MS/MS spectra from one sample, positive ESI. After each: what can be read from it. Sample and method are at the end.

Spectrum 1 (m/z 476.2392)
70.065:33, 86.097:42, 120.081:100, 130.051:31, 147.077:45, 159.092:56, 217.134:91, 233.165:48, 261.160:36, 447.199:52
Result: Fragments with one fitting formula: 86.097 C5H12N+, 70.065 C4H8N+. Observed at 8.6 min.

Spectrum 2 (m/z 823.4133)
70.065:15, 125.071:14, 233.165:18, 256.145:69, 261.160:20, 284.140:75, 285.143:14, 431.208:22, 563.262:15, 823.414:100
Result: Tentatively CCC(C)C(NC(=O)C(N)Cc1c[nH]c2ccccc12)C(=O)NC(Cc1ccccc1)C(=O)NC(CC(N)=O)C(=O)N1CCCC1C(=O)NC(Cc1ccccc1)C(=O)O or a related isomer (C44H54N8O8, [M+H]+). (p = 0.52). Observed at 8.6 min.
Assigned peaks: 70.065 C4H8N+; 125.071 C6H9N2O+; 233.165 C14H21N2O+; 256.145 C15H18N3O+; 261.160 C15H21N2O2+; 284.140 C16H18N3O2+; 823.414 C44H55N8O8+ (precursor)

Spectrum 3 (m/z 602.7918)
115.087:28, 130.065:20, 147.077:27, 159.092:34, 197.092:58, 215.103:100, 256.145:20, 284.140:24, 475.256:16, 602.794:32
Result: Fragments with one fitting formula: 115.087 C5H11N2O+. Observed at 8.7 min.

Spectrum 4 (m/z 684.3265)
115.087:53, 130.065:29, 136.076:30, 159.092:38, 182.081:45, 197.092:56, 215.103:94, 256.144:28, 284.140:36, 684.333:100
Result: Fragments with one fitting formula: 115.087 C5H11N2O+. Observed at 8.9 min.

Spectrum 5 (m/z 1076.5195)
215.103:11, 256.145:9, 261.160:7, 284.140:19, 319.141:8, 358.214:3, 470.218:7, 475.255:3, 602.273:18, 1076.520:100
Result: Likely formula C55H69N11O12 ([M+H]+, ion C55H70N11O12+). (p = 0.81). Observed at 8.9 min.
Assigned peaks: 261.160 C15H21N2O2+; 1076.520 C55H70N11O12+ (precursor)

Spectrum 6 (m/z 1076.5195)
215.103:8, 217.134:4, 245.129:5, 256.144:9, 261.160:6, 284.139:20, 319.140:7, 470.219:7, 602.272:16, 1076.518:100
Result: Likely formula C55H69N11O12 ([M+H]+, ion C55H70N11O12+). (p = 0.81). Observed at 8.9 min.
Assigned peaks: 217.134 C13H17N2O+; 256.144 C15H18N3O+; 1076.518 C55H70N11O12+ (precursor)

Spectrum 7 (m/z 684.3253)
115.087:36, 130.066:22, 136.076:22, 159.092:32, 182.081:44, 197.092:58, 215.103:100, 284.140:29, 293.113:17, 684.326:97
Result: Fragments with one fitting formula: 115.087 C5H11N2O+. Observed at 8.9 min.

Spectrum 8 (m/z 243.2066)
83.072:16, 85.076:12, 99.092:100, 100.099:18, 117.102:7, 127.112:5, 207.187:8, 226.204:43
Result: Ion formula probably C13H27N2O2+. (p = 0.75). Observed at 9.0 min.
Assigned peaks: 85.076 C4H9N2+; 99.092 C5H11N2+; 117.102 C5H13N2O+; 127.112 C8H15O+; 207.187 C13H23N2+ loss of 2 H2O

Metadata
Organism or sample type: Burkholderia cenocepacia
Mass spectrometer: impact II
Strain: K56-2
Extract: C18 solid-phase extraction
Time: 48 h
Medium: SCFM2
Dose: 30 uM
Data set: Burkholderia trimethoprim SCFM2vsLB
MassIVE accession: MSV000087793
